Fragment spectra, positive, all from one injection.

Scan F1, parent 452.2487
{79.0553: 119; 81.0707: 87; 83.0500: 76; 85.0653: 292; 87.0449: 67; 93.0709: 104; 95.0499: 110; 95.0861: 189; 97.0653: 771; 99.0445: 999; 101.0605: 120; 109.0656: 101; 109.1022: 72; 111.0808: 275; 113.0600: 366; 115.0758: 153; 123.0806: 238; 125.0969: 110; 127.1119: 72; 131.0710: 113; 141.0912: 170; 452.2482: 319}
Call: Ion C20H38NO10+, likely [M+NH4]+ of C20H34O10; structure open. Confidence 0.76. Elutes at 7.5 min.
Peaks: 79.0553: C6H7+ | 81.0707: C6H9+ | 83.0500: C5H7O+ | 85.0653: C5H9O+ | 87.0449: C4H7O2+ | 93.0709: C7H9+ | 95.0499: C6H7O+ | 95.0861: C7H11+ | 97.0653: C6H9O+ | 99.0445: C5H7O2+ | 101.0605: C5H9O2+ | 109.0656: C7H9O+ | 109.1022: C8H13+ | 111.0808: C7H11O+ | 113.0600: C6H9O2+ | 115.0758: C6H11O2+ | 123.0806: C8H11O+ | 125.0969: C8H13O+ | 127.1119: C8H15O+ | 131.0710: C6H11O3+ | 141.0912: C8H13O2+ | 452.2482: C20H38NO10+ precursor

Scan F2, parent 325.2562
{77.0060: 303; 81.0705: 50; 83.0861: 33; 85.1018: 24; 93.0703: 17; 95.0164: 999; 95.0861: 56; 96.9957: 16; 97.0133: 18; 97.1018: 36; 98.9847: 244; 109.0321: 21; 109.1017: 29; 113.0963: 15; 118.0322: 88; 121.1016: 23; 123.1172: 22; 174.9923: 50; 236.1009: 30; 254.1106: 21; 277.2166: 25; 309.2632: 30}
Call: Ion formula probably C20H37OS+. Another ion of the same compound would help confirm this. Much of the strong signal is not assigned to this ion. Elutes at 7.5 min.

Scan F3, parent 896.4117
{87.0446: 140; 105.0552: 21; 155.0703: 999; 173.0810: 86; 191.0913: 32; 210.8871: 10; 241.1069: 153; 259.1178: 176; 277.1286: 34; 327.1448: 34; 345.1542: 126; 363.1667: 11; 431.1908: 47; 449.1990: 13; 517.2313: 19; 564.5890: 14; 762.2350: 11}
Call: Likely CC(O)CC(=O)OC(C)CC(=O)OC(C)CC(=O)OC(C)CC(=O)OC(C)CC(=O)OC(C)CC(=O)OC(C)CC(=O)OC(C)CC(=O)OC(C)CC(=O)OC(C)CC(=O)O (C40H62O21, [M+NH4]+). Class: Carboxylic acids and derivatives. Confidence 0.71. Elutes at 7.5 min.
Chance of each structure for C40H62O21 [M+NH4]+: CC(O)CC(=O)OC(C)CC(=O)OC(C)CC(=O)OC(C)CC(=O)OC(C)CC(=O)OC(C)CC(=O)OC(C)CC(=O)OC(C)CC(=O)OC(C)CC(=O)OC(C)CC(=O)O, p=0.71 | something else, p=0.29
Peaks: 87.0446: C4H7O2+ | 155.0703: C8H11O3+ | 173.0810: C8H13O4+ | 241.1069: C12H17O5+ | 259.1178: C12H19O6+ | 345.1542: C16H25O8+ | 431.1908: C20H31O10+

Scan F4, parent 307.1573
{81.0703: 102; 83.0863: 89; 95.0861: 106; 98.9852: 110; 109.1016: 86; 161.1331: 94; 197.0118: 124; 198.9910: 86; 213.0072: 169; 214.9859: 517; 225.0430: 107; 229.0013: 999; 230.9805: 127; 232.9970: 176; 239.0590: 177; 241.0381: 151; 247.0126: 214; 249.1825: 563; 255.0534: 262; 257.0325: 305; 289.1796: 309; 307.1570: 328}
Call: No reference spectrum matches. Formula: undetermined. Small ions: 161.1331 C12H17+, 109.1016 C8H13+, 95.0861 C7H11+, 83.0863 C6H11+, 81.0703 C6H9+. Elutes at 7.5 min.

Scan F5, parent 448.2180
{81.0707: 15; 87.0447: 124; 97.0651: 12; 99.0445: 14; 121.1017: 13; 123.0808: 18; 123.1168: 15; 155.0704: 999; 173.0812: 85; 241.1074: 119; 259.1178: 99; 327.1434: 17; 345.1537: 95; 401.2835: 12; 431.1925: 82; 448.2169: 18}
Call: Tentatively CC1CC(=O)OC(C)CC(=O)OC(C)CC(=O)OC(C)CC(=O)OC(C)CC(=O)O1 (C20H30O10, [M+NH4]+). Confidence 0.66. Elutes at 7.5 min.
Chance of each structure for C20H30O10 [M+NH4]+: CC1CC(=O)OC(C)CC(=O)OC(C)CC(=O)OC(C)CC(=O)OC(C)CC(=O)O1, p=0.66 | CCC1OC(=O)C(CC)OC(=O)C(CC)OC(=O)C(CC)OC(=O)C(CC)OC1=O, p=0.03 | something else, p=0.31
Peaks: 87.0447: C4H7O2+ | 155.0704: C8H11O3+ | 173.0812: C8H13O4+ | 241.1074: C12H17O5+ | 259.1178: C12H19O6+ | 345.1537: C16H25O8+ | 431.1925: C20H31O10+ | 448.2169: C20H34NO10+ precursor

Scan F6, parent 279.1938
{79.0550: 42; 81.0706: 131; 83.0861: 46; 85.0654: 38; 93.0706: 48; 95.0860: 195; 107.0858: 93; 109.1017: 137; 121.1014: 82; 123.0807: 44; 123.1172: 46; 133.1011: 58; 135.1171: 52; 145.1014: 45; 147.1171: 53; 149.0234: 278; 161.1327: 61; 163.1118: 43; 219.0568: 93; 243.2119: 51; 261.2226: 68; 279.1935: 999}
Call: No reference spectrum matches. Formula: undetermined. Small ions: 161.1327 C12H17+, 147.1171 C11H15+, 145.1014 C11H13+, 135.1171 C10H15+, 133.1011 C10H13+, 123.1172 C9H15+, 121.1014 C9H13+, 109.1017 C8H13+, 107.0858 C8H11+, 95.0860 C7H11+, 85.0654 C5H9O+, 83.0861 C6H11+, 81.0706 C6H9+, 79.0550 C6H7+. Elutes at 7.5 min.

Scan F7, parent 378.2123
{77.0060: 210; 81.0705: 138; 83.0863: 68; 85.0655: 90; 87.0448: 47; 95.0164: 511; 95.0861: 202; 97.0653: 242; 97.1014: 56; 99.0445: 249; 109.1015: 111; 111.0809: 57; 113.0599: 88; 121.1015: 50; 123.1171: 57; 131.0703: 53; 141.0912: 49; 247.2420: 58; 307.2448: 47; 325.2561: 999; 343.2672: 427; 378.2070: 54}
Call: Ion formula probably C17H32NO8+. The call may need more than this one scan. Much of the strong signal is not assigned to this ion. Elutes at 7.6 min.

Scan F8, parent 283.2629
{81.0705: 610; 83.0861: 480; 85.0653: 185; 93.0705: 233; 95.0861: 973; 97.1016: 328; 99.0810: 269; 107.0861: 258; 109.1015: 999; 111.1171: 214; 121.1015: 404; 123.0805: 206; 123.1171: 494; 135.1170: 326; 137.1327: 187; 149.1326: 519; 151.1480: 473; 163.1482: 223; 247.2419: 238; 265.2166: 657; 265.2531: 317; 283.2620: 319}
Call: Ion C18H35O2+, likely [M+H]+ of C18H34O2; structure open. Class: Fatty Acyls. Confidence 0.84. Elutes at 7.6 min.
Peaks: 81.0705: C6H9+ | 83.0861: C6H11+ | 85.0653: C5H9O+ | 93.0705: C7H9+ | 95.0861: C7H11+ | 97.1016: C7H13+ | 99.0810: C6H11O+ | 107.0861: C8H11+ | 109.1015: C8H13+ | 111.1171: C8H15+ | 121.1015: C9H13+ | 123.0805: C8H11O+ | 123.1171: C9H15+ | 135.1170: C10H15+ | 137.1327: C10H17+ | 149.1326: C11H17+ | 151.1480: C11H19+ | 247.2419: C18H31+ | 265.2531: C18H33O+ | 283.2620: C18H35O2+ precursor

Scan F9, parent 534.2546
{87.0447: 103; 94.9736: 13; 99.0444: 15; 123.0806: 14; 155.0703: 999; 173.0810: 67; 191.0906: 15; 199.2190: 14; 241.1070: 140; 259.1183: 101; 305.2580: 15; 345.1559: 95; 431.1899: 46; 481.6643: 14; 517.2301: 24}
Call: Tentatively CC1CC(=O)OC(C)CC(=O)OC(C)CC(=O)OC(C)CC(=O)OC(C)CC(=O)OC(C)CC(=O)O1 (C24H36O12, [M+NH4]+). Confidence 0.61. Elutes at 7.6 min.
Chance of each structure for C24H36O12 [M+NH4]+: CC1CC(=O)OC(C)CC(=O)OC(C)CC(=O)OC(C)CC(=O)OC(C)CC(=O)OC(C)CC(=O)O1, p=0.61 | CCC1OC(=O)C(CC)OC(=O)C(CC)OC(=O)C(CC)OC(=O)C(CC)OC(=O)C(CC)OC1=O, p=0.09 | something else, p=0.30
Peaks: 87.0447: C4H7O2+ | 155.0703: C8H11O3+ | 173.0810: C8H13O4+ | 241.1070: C12H17O5+ | 259.1183: C12H19O6+ | 345.1559: C16H25O8+

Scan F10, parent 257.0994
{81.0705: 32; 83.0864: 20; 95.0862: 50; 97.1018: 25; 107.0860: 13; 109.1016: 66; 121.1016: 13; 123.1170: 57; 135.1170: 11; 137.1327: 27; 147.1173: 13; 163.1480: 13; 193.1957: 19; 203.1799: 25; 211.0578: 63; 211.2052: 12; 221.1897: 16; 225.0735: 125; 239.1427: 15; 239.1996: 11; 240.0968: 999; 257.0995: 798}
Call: Ion C16H17OS+, likely [M+H]+ of C16H16OS; structure open. Confidence 0.87. Elutes at 7.6 min.
Chance of each structure for C16H16OS [M+H]+: 3-ethyl-8-methyl-6H-benzo[c]thiochromene 5-oxide, CCc1ccc2c(c1)S(=O)Cc1cc(C)ccc1-2, p=0.04 | 2,9,9-trimethylthioxanthene 10-oxide, Cc1ccc2c(c1)C(C)(C)c1ccccc1S2=O, p=0.03 | CCc1ccc2c(c1)S(=O)c1cc(CC)ccc1-2 (in silico), p=0.03 | something else, p=0.90
Peaks: 95.0862: C7H11+ | 109.1016: C8H13+ | 211.0578: C14H11S+ | 225.0735: C15H13S+ | 240.0968: C16H16S+• | 257.0995: C16H17OS+ precursor

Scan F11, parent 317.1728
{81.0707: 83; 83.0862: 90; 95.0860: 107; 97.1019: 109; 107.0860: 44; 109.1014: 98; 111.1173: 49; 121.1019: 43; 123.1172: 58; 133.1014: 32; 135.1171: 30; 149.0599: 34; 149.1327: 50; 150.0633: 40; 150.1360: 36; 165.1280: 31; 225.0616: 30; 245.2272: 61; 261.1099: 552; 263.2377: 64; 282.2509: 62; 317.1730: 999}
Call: Ion formula probably C17H26NaO4+. Confidence 0.87. Elutes at 7.6 min.
Peaks: 81.0707: C6H9+ | 83.0862: C6H11+ | 95.0860: C7H11+ | 97.1019: C7H13+ | 107.0860: C8H11+ | 109.1014: C8H13+ | 111.1173: C8H15+ | 121.1019: C9H13+ | 123.1172: C9H15+ | 133.1014: C10H13+ | 135.1171: C10H15+ | 149.0599: C9H9O2+ | 149.1327: C11H17+ | 165.1280: C11H17O+ | 261.1099: C13H18NaO4+ | 317.1730: C17H26NaO4+ precursor

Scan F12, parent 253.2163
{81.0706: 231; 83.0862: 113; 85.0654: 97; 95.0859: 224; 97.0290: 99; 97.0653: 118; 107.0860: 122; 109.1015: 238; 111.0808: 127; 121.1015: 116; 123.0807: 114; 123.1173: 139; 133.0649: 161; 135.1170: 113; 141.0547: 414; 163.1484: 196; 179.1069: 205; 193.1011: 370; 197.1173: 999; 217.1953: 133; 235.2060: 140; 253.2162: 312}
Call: Ion formula C16H29O2+; adduct and structure open. Elutes at 7.6 min.

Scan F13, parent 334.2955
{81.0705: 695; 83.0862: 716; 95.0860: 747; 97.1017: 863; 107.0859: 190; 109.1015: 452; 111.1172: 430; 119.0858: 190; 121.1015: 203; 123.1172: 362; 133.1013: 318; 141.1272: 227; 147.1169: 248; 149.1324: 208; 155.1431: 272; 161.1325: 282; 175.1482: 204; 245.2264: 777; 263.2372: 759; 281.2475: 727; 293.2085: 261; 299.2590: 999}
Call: Likely 9,10-Dihydroxystearic acid, CCCCCCCCC(O)C(O)CCCCCCCC(=O)O or a close isomer (C18H36O4, [M+NH4]+). Class: Fatty Acyls. Confidence 0.87. Elutes at 7.7 min.
Chance of each structure for C18H36O4 [M+NH4]+: 9,10-Dihydroxystearic acid, CCCCCCCCC(O)C(O)CCCCCCCC(=O)O, p=0.47 | 9,18-dihydroxyoctadecanoic acid, O=C(O)CCCCCCCC(O)CCCCCCCCCO, p=0.05 | 10,11-dihydroxy stearic acid, CCCCCCCC(O)C(O)CCCCCCCCC(=O)O, p=0.04 | 10,18-dihydroxyoctadecanoic acid, O=C(O)CCCCCCCCC(O)CCCCCCCCO, p=0.04 | 8,10-dihydroxyoctadecanoic acid, CCCCCCCCC(O)CC(O)CCCCCCC(=O)O, p=0.03 | something else, p=0.37
Peaks: 81.0705: C6H9+ | 83.0862: C6H11+ | 95.0860: C7H11+ | 97.1017: C7H13+ | 107.0859: C8H11+ | 109.1015: C8H13+ | 111.1172: C8H15+ | 119.0858: C9H11+ | 121.1015: C9H13+ | 123.1172: C9H15+ | 133.1013: C10H13+ | 141.1272: C9H17O+ | 147.1169: C11H15+ | 149.1324: C11H17+ | 155.1431: C10H19O+ | 161.1325: C12H17+ | 175.1482: C13H19+ | 245.2264: C18H29+ | 263.2372: C18H31O+ | 281.2475: C18H33O2+ | 299.2590: C18H35O3+

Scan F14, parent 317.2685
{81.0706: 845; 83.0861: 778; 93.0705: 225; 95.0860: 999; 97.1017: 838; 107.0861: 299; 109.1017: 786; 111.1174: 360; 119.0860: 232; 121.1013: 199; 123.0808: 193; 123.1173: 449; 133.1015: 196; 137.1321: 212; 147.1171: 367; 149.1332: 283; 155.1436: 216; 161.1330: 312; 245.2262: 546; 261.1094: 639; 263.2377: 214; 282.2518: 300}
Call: Tentatively 9,10-Dihydroxystearic acid, CCCCCCCCC(O)C(O)CCCCCCCC(=O)O or a related isomer (C18H36O4, [M+H]+). Another ion of the same compound would help confirm this. Confidence 0.52. Elutes at 7.7 min.
Peaks: 81.0706: C6H9+ | 83.0861: C6H11+ | 93.0705: C7H9+ | 95.0860: C7H11+ | 97.1017: C7H13+ | 107.0861: C8H11+ | 109.1017: C8H13+ | 111.1174: C8H15+ | 119.0860: C9H11+ | 121.1013: C9H13+ | 123.0808: C8H11O+ | 123.1173: C9H15+ | 133.1015: C10H13+ | 137.1321: C10H17+ | 147.1171: C11H15+ | 149.1332: C11H17+ | 155.1436: C10H19O+ | 161.1330: C12H17+ | 245.2262: C18H29+ | 263.2377: C18H31O+

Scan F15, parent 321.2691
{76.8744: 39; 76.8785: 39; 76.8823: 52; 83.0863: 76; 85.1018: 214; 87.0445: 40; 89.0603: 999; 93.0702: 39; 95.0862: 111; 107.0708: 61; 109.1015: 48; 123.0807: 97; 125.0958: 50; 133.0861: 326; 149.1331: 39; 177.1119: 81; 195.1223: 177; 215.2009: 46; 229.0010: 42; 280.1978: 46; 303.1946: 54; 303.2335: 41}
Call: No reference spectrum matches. Formula: undetermined. Small ions: 107.0708 C4H11O3+, 95.0862 C7H11+, 89.0603 C4H9O2+, 85.1018 C6H13+, 83.0863 C6H11+. Elutes at 7.7 min.

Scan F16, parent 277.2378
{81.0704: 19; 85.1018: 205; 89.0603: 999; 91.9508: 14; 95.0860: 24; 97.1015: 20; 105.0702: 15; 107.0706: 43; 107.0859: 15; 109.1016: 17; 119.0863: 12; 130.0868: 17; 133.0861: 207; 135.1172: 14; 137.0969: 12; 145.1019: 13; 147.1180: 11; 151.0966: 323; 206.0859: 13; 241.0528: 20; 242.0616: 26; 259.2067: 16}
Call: Likely 2-[2-(2-nonoxyethoxy)ethoxy]ethanol, CCCCCCCCCOCCOCCOCCO (C15H32O4, [M+H]+). Class: Organooxygen compounds. Confidence 0.73. Elutes at 7.7 min.
Chance of each structure for C15H32O4 [M+H]+: 2-[2-(2-nonoxyethoxy)ethoxy]ethanol, CCCCCCCCCOCCOCCOCCO, p=0.73 | 2-[2-[2-(2-methyloctoxy)ethoxy]ethoxy]ethanol, CCCCCCC(C)COCCOCCOCCO, p=0.03 | something else, p=0.24
Peaks: 85.1018: C6H13+ (*CCCCCC) | 107.0706: C4H11O3+ (*OCCOCCO) | 151.0966: C6H15O4+ (*OCCOCCOCCO)

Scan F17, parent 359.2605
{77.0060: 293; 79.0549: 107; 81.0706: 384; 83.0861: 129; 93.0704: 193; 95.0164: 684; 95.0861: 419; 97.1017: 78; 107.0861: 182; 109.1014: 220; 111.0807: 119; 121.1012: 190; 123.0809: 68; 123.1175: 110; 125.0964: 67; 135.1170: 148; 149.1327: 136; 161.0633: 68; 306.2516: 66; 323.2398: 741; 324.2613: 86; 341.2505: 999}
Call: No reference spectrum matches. Ranked ion formulas (unconfirmed): C20H39O3S+ (score 0.47, explains 97%). Losses from the precursor: H2O to 341.2505, 2 H2O to 323.2398. Small ions: 149.1327 C11H17+, 135.1170 C10H15+, 123.1175 C9H15+, 123.0809 C8H11O+, 121.1012 C9H13+, 109.1014 C8H13+, 107.0861 C8H11+, 97.1017 C7H13+, 95.0861 C7H11+, 93.0704 C7H9+, 83.0861 C6H11+, 81.0706 C6H9+, 79.0549 C6H7+. Elutes at 7.7 min.

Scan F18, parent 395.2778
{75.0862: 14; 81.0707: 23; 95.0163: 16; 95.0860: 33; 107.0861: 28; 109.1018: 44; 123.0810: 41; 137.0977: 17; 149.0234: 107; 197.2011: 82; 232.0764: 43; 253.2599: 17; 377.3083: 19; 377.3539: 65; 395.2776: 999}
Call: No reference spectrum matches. Formula: undetermined. Small ions: 123.0810 C8H11O+, 109.1018 C8H13+, 107.0861 C8H11+, 95.0860 C7H11+, 81.0707 C6H9+. Elutes at 7.7 min.

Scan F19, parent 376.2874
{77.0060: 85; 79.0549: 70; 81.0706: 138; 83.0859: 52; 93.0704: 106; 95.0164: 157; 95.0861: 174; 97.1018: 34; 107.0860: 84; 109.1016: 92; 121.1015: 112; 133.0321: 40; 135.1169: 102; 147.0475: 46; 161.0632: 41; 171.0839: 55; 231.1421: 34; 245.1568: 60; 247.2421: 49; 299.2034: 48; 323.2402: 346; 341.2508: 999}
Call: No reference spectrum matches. Ranked ion formulas (unconfirmed): C20H42NO3S+ (score 0.53, explains 100%). If right, neutral C20H41NO3S, [M+H]+. Under C20H42NO3S+: main product ions: 341.2508 C20H37O2S+, 323.2402 C20H35OS+, 299.2034 C17H31O2S+, 247.2421 C18H31+, 245.1568 C13H25O2S+, 171.0839 C9H15OS+, 161.0632 C7H13O2S+, 147.0475 C6H11O2S+, 135.1169 C10H15+, 121.1015 C9H13+, 109.1016 C8H13+, 107.0860 C8H11+, 95.0861 C7H11+, 95.0164 C2H7O2S+, 93.0704 C7H9+, 83.0859 C6H11+, 81.0706 C6H9+, 79.0549 C6H7+, 77.0060 C2H5OS+. Losses from the precursor: H2O + NH3 to 341.2508. Elutes at 7.8 min.

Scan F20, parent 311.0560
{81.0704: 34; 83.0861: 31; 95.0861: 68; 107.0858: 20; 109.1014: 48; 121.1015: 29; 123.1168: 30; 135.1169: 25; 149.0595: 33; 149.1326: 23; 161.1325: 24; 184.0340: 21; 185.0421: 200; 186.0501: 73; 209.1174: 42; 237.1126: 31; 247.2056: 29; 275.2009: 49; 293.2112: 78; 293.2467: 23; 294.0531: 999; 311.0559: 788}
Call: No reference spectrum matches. Formula: undetermined. Small ions: 95.0861 C7H11+. Elutes at 7.8 min.

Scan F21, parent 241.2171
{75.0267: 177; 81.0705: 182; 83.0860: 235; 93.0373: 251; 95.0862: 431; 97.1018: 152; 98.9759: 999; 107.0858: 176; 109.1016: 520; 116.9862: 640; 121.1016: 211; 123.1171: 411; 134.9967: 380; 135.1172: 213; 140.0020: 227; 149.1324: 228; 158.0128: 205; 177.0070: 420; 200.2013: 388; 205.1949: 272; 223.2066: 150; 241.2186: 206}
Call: Ion formula probably C15H29O2+. Much of the strong signal is not assigned to this ion. Elutes at 7.8 min.

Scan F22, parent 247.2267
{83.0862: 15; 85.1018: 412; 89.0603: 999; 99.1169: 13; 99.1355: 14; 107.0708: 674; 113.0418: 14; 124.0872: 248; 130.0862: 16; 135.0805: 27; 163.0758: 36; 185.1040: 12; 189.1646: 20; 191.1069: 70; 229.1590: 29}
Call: Tentatively 2-(2-decoxyethoxy)ethanol, CCCCCCCCCCOCCOCCO or a related isomer (C14H30O3, [M+H]+). Class: Organooxygen compounds. Confidence 0.61. Elutes at 7.9 min.
Chance of each structure for C14H30O3 [M+H]+: 2-(2-decoxyethoxy)ethanol, CCCCCCCCCCOCCOCCO, p=0.61 | 2-[2-(8-methylnonoxy)ethoxy]ethanol, CC(C)CCCCCCCOCCOCCO, p=0.05 | something else, p=0.34
Peaks: 85.1018: C6H13+ | 107.0708: C4H11O3+

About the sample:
MS platform: Q Exactive
Method: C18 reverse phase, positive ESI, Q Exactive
Run type: blank
Data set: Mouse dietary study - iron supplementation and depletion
Tags: Dietary study, iron, metals
Accession: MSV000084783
